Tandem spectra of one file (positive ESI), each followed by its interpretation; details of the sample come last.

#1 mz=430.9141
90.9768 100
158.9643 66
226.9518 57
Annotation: Reads as salt cluster ion (C6H6O12Na7+). Observed at 0.3 min.

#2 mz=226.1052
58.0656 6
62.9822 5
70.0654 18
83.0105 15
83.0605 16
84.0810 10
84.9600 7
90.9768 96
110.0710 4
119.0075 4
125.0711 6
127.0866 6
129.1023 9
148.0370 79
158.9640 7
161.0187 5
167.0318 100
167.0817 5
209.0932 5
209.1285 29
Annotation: Likely Acetylcarnitine, CC(=O)OC(CC(=O)O)C[N+](C)(C)C (C9H17NO4, [M+Na]+). Observed at 0.4 min.
Peak assignments: m/z 58.0656 C3H8N+ dimethyliminium | m/z 70.0654 C4H8N+ | m/z 83.0105 C2H4NaO2+ | m/z 84.0810 C5H10N+ | m/z 167.0318 C6H8NaO4+
Candidates for C9H18NO4 [M+Na]+, with the chance of each: Acetylcarnitine, CC(=O)OC(CC(=O)O)C[N+](C)(C)C: 0.80 | not listed: 0.20

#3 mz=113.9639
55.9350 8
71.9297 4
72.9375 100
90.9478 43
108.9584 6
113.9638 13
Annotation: Reads as inorganic or metal-containing ion. Observed at 0.0 min.

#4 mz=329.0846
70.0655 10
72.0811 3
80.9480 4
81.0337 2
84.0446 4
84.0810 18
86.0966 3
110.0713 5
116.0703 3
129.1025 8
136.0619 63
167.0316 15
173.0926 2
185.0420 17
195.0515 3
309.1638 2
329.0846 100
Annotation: Mass differences fit C6H10O5 to 167.0316. Fragments with one fitting formula: 136.0619 C5H6N5+, 116.0703 C5H10NO2+, 110.0713 C5H8N3+, 84.0810 C5H10N+, 84.0446 C4H6NO+, 70.0655 C4H8N+. Tentative formulas, best first: C10H13N6O7+ (82% of fragment height). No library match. Observed at 0.4 min.

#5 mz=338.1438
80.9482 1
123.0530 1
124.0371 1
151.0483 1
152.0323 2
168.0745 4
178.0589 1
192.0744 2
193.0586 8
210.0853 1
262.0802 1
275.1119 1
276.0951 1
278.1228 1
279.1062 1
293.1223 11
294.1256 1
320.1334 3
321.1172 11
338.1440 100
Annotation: Likely N2-Acetyl-glutaminyl-glutamamide, CC(=O)NC(CCC(N)=O)C(=O)NC(CCC(N)=O)C(N)=O or a close isomer (C12H21N5O5, [M+Na]+). Observed at 0.3 min.
Peak assignments: m/z 123.0530 C4H8N2NaO+ | m/z 124.0371 C4H7NNaO2+ | m/z 151.0483 C5H8N2NaO2+ | m/z 152.0323 C5H7NNaO3+ | m/z 168.0745 C5H11N3NaO2+ | m/z 178.0589 C6H9N3NaO2+ | m/z 192.0744 C7H11N3NaO2+ | m/z 193.0586 C7H10N2NaO3+ | m/z 210.0853 C7H13N3NaO3+ | m/z 262.0802 C10H13N3NaO4+ | m/z 275.1119 C11H16N4NaO3+ | m/z 276.0951 C11H15N3NaO4+ | m/z 278.1228 C10H17N5NaO3+ | m/z 279.1062 C10H16N4NaO4+ | m/z 293.1223 C11H18N4NaO4+ | m/z 320.1334 C12H19N5NaO4+ | m/z 321.1172 C12H18N4NaO5+ | m/z 338.1440 C12H21N5NaO5+ (precursor)
Candidates for C12H21N5O5 [M+Na]+, with the chance of each: N2-Acetyl-glutaminyl-glutamamide, CC(=O)NC(CCC(N)=O)C(=O)NC(CCC(N)=O)C(N)=O: 0.77 | not listed: 0.23

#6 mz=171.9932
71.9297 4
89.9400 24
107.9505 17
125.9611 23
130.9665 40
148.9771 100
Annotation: Reads as inorganic or metal-containing ion. Observed at 0.1 min.

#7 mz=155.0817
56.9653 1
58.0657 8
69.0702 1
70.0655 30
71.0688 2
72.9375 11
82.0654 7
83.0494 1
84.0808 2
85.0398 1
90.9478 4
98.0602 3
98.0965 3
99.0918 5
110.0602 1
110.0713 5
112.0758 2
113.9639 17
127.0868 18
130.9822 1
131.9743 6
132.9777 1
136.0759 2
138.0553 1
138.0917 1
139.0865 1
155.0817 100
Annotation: Likely Cyclo-prolylglycine, O=C1NCC(=O)N2CCCC12 or a close isomer (C7H10N2O2, [M+H]+). Observed at 0.5 min.
Peak assignments: m/z 58.0657 C3H8N+ | m/z 70.0655 C4H8N+ | m/z 82.0654 C5H8N+ | m/z 84.0808 C5H10N+ | m/z 98.0602 C5H8NO+ | m/z 99.0918 C5H11N2+ | m/z 110.0602 C6H8NO+ | m/z 127.0868 C6H11N2O+ | m/z 155.0817 C7H11N2O2+ (precursor)
Candidates for C7H10N2O2 [M+H]+, with the chance of each: Cyclo-prolylglycine, O=C1NCC(=O)N2CCCC12: 0.43 | not listed: 0.57

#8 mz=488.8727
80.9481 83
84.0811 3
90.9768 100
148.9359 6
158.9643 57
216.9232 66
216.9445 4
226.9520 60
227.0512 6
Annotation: Reads as inorganic or metal-containing ion. Observed at 0.3 min.

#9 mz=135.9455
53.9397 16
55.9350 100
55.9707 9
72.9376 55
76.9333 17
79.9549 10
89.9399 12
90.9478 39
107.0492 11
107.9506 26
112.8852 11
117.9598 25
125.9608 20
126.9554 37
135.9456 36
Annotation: Reads as inorganic or metal-containing ion. Observed at 0.1 min.

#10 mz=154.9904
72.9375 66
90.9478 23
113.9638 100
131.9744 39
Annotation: Reads as inorganic or metal-containing ion. Observed at 0.1 min.

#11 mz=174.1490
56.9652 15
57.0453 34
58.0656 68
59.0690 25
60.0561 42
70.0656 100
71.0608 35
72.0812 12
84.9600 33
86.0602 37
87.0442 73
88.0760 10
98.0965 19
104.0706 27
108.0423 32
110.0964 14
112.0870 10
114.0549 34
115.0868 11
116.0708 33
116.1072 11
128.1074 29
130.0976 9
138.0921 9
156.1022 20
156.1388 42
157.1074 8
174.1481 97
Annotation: Best ion formula, uncertain: C9H20NO2+. Observed at 0.4 min.
Peak assignments: m/z 58.0656 C3H8N+ | m/z 70.0656 C4H8N+ | m/z 72.0812 C4H10N+ | m/z 86.0602 C4H8NO+ | m/z 87.0442 C4H7O2+ | m/z 88.0760 C4H10NO+ | m/z 98.0965 C6H12N+ | m/z 104.0706 C4H10NO2+ | m/z 110.0964 C7H12N+ | m/z 116.0708 C5H10NO2+ | m/z 116.1072 C6H14NO+ | m/z 128.1074 C7H14NO+ | m/z 156.1388 C9H18NO+ | m/z 174.1481 C9H20NO2+ (precursor)

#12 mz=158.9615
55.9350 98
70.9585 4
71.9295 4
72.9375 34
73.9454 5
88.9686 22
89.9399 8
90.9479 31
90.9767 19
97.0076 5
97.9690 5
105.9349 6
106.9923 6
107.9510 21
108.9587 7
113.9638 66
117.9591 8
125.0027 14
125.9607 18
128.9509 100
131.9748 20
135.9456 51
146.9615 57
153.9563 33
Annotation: Reads as inorganic or metal-containing ion. Observed at 0.0 min.

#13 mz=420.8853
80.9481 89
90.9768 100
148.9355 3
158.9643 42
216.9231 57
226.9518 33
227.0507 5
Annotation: Reads as inorganic or metal-containing ion. Observed at 0.3 min.

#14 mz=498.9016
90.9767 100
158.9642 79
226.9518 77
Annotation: Reads as salt cluster ion (C7H3O10F6Na6+). Observed at 0.3 min.

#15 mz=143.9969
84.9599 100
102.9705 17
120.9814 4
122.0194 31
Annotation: Reads as inorganic or metal-containing ion. Observed at 0.3 min.

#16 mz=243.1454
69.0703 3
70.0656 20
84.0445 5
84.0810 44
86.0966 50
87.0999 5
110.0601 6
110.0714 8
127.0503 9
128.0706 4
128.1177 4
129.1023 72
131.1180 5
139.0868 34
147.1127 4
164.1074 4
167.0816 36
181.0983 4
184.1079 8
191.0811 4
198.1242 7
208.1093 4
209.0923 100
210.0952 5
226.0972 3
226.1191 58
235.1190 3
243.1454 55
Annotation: Composition C10H19N4O3+; not identified further. Observed at 0.5 min.
Peak assignments: m/z 70.0656 C4H8N+ | m/z 84.0445 C4H6NO+ | m/z 84.0810 C5H10N+ | m/z 86.0966 C5H12N+ | m/z 110.0601 C6H8NO+ | m/z 110.0714 C5H8N3+ | m/z 127.0503 C5H7N2O2+ | m/z 128.1177 C6H14N3+ | m/z 129.1023 C6H13N2O+ | m/z 131.1180 C6H15N2O+ | m/z 139.0868 C7H11N2O+ | m/z 147.1127 C6H15N2O2+ | m/z 167.0816 C8H11N2O2+ | m/z 184.1079 C8H14N3O2+ | m/z 198.1242 C9H16N3O2+ | m/z 226.1191 C10H16N3O3+ | m/z 243.1454 C10H19N4O3+ (precursor)
Candidates for C10H18N4O3 [M+H]+, with the chance of each: 2-amino-N-(2-oxoazepan-3-yl)butanediamide, NC(=O)CC(N)C(=O)NC1CCCCNC1=O: 0.29 | 2-[5-(4-aminobutyl)-3,6-dioxopiperazin-2-yl]acetamide, NCCCCC1NC(=O)C(CC(N)=O)NC1=O (in silico): 0.03 | not listed: 0.68

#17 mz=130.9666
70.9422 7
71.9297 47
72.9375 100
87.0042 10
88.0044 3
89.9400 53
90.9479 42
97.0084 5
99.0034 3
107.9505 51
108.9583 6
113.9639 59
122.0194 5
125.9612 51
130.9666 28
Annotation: Reads as inorganic or metal-containing ion. Observed at 0.0 min.

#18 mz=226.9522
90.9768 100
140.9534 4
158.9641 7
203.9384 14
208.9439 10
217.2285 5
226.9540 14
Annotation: Reads as inorganic or metal-containing ion. Observed at 0.1 min.

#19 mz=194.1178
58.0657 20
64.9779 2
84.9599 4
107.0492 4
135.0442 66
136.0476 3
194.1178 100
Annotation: Tentatively (4-carboxyphenyl)methyl-trimethylazanium, C[N+](C)(C)Cc1ccc(C(=O)O)cc1 (C11H16NO2, [M]+). Observed at 0.0 min.
Peak assignments: m/z 58.0657 C3H8N+ | m/z 107.0492 C7H7O+ | m/z 135.0442 C8H7O2+ | m/z 194.1178 C11H16NO2+ (precursor)
Candidates for C11H16NO2 [M]+, with the chance of each: (4-carboxyphenyl)methyl-trimethylazanium, C[N+](C)(C)Cc1ccc(C(=O)O)cc1: 0.57 | (3-carboxyphenyl)methyl-trimethylazanium, C[N+](C)(C)Cc1cccc(C(=O)O)c1: 0.06 | not listed: 0.37

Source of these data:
Sample origin: Pseudomonas psychrophila
MS platform: Q Exactive
Preparation in this study: Bacterial SPE extracts; C18 reversed-phase UHPLC, Thermo Q Exactive, positive polarity LC-MS/MS.
Method: C18 RP, positive, Q Exactive
Dataset: Pseudomonas psychrophila strain JB418 W and M
